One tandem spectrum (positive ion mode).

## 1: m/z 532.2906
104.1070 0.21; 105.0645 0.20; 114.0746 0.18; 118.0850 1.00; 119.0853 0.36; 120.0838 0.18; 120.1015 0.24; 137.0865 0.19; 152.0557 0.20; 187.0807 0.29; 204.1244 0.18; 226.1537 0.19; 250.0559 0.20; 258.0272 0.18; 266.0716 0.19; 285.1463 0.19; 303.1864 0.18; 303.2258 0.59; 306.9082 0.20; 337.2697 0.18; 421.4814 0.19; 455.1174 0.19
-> By mass alone: 120.1015 C5H14NO2+, 119.0853 C9H11+, 118.0850 C5H12NO2+, 104.1070 C5H14NO+. Often a marker: 104.1070 (choline); isomers are possible. RT = 357 s

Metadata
Organism listed for the study: Pseudomonas aeruginosa group
MS platform: maXis
Study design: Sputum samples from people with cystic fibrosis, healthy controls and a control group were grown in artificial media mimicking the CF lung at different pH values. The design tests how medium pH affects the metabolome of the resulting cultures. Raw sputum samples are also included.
Material: sputum culture in artificial CF medium
Setting: pH 7
Health: cystic fibrosis
Study: WinCF pH Experiments
